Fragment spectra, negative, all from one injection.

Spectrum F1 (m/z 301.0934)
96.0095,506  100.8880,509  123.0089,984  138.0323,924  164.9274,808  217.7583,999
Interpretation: Ion formula C13H17O8-; adduct and structure open. This scan alone may not settle the call. The spectrum may be mixed. RT 3.7 min. Energy setting: 40.

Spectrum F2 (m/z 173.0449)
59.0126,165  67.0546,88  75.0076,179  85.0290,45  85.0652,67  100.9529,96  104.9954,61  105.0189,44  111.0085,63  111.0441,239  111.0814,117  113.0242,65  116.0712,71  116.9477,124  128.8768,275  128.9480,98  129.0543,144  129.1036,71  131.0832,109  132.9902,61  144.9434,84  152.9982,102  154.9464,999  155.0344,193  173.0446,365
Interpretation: Best ion formula, uncertain: C7H9O5-. Much of the strong signal is not assigned to this ion. The spectrum may be mixed. RT 3.7 min. Energy setting: 40.

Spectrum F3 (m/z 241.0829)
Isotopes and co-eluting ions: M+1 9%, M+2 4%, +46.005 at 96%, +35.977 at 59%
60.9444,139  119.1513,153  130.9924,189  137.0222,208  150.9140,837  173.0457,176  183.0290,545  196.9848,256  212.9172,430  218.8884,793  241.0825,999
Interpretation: Likely inorganic or metal-containing ion. This scan alone may not settle the call. (p = 0.78). RT 3.7 min. Energy setting: 40.

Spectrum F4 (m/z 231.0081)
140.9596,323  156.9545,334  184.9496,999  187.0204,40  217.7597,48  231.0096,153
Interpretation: Likely inorganic or metal-containing ion. (p = 0.80) The spectrum may be mixed. RT 3.7 min. Energy setting: 40.

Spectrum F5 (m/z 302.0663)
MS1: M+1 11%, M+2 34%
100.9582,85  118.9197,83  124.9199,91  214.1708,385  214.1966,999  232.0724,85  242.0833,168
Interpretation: Ion formula C10H13ClN5O4-; adduct and structure open. This ion alone may not settle the call. Much of the strong signal is not assigned to this ion. RT 3.7 min. Energy setting: 40.

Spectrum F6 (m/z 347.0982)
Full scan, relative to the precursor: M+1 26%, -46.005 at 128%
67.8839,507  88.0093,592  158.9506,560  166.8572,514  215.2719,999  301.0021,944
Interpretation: Best ion formula, uncertain: C14H19O10-. This ion alone may not settle the call. Much of the strong signal is not assigned to this ion. RT 3.7 min. Energy setting: 40.

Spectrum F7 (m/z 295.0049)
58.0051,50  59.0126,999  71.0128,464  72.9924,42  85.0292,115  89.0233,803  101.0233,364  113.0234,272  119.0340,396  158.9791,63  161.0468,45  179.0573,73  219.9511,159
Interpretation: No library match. No formula scored well. The spectrum may be mixed. RT 3.7 min. Energy setting: 40.

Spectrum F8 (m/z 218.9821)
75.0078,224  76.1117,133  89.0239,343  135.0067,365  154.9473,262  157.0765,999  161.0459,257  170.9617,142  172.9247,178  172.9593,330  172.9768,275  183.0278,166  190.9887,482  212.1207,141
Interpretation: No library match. No formula scored well. The spectrum may be mixed. RT 3.7 min. Energy setting: 40.

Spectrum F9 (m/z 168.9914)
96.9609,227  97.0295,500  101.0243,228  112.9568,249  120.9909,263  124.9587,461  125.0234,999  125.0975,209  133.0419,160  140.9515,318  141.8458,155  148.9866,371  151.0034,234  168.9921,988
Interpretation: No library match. No formula scored well. The spectrum may be mixed. RT 3.7 min. Energy setting: 40.

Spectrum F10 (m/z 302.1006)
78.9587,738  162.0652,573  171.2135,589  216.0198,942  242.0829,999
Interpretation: Best ion formula, uncertain: C9H21NO8P-. The spectrum may be mixed. RT 3.7 min. Energy setting: 40.

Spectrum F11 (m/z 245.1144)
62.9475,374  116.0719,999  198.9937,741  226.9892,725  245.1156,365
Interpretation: Best ion formula, uncertain: C10H17N2O5-. This scan alone may not settle the call. The spectrum may be mixed. RT 3.7 min. Energy setting: 40.

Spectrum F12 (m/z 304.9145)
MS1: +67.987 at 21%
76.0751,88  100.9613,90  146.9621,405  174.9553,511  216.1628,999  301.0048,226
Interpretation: Likely inorganic or metal-containing ion. This scan alone may not settle the call. (p = 0.78). RT 3.7 min. Energy setting: 40.

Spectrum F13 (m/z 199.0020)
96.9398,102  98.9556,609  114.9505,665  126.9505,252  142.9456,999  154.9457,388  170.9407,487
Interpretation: Likely inorganic or metal-containing ion. (p = 0.80) The spectrum may be mixed. RT 3.7 min. Energy setting: 40.

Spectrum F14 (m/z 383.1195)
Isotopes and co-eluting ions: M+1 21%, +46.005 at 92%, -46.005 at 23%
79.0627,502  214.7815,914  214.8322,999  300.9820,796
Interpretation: Best ion formula, uncertain: C14H23O12-. This ion alone may not settle the call. Much of the strong signal is not assigned to this ion. RT 3.7 min. Energy setting: 40.

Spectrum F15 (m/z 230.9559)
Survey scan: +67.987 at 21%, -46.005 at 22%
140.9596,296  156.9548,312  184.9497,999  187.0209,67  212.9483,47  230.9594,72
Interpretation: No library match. No formula scored well. Losses from the precursor: CH2O2 to 184.9497, C2H2O3 to 156.9548. RT 3.7 min. Energy setting: 40.

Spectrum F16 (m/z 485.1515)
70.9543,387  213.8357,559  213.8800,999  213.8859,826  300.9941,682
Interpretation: Best ion formula, uncertain: C18H29O15-. This scan alone may not settle the call. Much of the strong signal is not assigned to this ion. RT 3.7 min. Energy setting: 40.

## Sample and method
Organism: Triticum aestivum
Acquired on: Thermo Q Exactive HF-X Orbitrap
Study design: Two high-quality wheat cultivars with different processing quality were compared by untargeted metabolomics of mature grains. The design compares cultivar ZM7698 with ZM22 (the control), with six replicates each, in positive and negative ionisation modes.
Preparation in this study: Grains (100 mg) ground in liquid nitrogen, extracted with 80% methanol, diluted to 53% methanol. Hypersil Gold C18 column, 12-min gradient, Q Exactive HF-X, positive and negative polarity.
Run details: strain: Zhoumai 22; extract: 80% methanol; method: negative polarity, C18; material: grain
Study: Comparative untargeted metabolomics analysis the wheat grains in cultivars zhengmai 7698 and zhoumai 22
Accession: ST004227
